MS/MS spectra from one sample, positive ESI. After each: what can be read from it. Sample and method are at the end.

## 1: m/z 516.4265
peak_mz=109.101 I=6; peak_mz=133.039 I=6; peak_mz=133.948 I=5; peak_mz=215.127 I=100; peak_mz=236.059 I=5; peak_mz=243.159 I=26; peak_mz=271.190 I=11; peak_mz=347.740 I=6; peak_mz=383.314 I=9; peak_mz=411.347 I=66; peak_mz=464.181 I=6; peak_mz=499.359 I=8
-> Low-mass fragments fit 109.101 C8H13+. Observed at 8.5 min.

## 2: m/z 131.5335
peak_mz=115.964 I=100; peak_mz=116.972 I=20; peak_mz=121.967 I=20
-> Reads as inorganic or metal-containing ion. Observed at 8.5 min.

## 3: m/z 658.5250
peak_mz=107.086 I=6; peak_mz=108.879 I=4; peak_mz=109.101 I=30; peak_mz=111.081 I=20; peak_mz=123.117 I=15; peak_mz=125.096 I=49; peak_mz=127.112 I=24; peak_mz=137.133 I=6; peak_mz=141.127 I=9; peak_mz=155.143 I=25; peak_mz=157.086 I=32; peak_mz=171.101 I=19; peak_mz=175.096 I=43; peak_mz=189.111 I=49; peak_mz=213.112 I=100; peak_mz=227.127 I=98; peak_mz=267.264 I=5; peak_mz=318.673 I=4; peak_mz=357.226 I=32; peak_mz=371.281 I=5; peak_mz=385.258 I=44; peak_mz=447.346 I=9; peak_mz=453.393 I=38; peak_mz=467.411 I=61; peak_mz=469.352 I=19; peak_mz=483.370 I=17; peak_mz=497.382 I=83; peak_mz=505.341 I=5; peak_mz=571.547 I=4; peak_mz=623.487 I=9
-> Low-mass fragments fit 157.086 C8H13O3+, 155.143 C10H19O+, 141.127 C9H17O+, 127.112 C8H15O+, 125.096 C8H13O+, 111.081 C7H11O+, 109.101 C8H13+, 107.086 C8H11+. Observed at 8.5 min.

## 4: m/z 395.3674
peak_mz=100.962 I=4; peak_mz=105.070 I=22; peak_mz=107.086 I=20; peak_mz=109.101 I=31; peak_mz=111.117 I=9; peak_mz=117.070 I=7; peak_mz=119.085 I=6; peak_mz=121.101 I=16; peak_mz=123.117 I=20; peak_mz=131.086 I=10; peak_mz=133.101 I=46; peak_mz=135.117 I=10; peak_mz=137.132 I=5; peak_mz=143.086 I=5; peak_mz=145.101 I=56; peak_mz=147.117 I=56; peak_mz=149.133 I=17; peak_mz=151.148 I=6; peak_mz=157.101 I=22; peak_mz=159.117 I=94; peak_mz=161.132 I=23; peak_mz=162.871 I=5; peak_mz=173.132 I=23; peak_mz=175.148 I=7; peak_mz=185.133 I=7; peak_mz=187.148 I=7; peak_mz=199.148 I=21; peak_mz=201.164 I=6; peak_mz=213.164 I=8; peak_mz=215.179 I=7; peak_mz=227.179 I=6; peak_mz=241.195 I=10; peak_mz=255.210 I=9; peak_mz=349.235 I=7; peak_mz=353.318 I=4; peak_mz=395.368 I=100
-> Low-mass fragments fit 173.132 C13H17+, 161.132 C12H17+, 159.117 C12H15+, 157.101 C12H13+, 151.148 C11H19+, 149.133 C11H17+, 147.117 C11H15+, 145.101 C11H13+, 143.086 C11H11+, 137.132 C10H17+, 135.117 C10H15+, 133.101 C10H13+, 131.086 C10H11+, 123.117 C9H15+, 121.101 C9H13+, 119.085 C9H11+, 117.070 C9H9+, 111.117 C8H15+, 109.101 C8H13+, 107.086 C8H11+, 105.070 C8H9+. Observed at 8.5 min.

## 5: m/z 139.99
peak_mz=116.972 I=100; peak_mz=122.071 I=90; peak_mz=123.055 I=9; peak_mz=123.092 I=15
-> Unknown. Observed at 8.6 min.

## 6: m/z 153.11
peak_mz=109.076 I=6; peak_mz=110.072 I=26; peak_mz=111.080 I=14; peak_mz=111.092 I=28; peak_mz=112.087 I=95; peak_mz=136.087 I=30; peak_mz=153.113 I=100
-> Not annotated. Observed at 8.6 min.

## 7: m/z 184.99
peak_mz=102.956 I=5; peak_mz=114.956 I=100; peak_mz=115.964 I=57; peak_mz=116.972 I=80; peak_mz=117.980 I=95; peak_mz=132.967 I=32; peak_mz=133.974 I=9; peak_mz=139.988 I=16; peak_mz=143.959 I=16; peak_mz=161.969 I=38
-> Reads as inorganic or metal-containing ion. Observed at 8.6 min.

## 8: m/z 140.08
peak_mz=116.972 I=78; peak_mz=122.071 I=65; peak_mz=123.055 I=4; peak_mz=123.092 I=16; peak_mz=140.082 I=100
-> Low-mass fragments fit 123.055 C6H7N2O+, 122.071 C6H8N3+. Observed at 8.6 min.

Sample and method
Organisms in the study include: Homo sapiens, Felis catus
Mass spectrometer: qExactive
This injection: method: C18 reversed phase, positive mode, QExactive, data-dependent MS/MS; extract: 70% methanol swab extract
Dataset: Fermentation Festival Samples GNPS
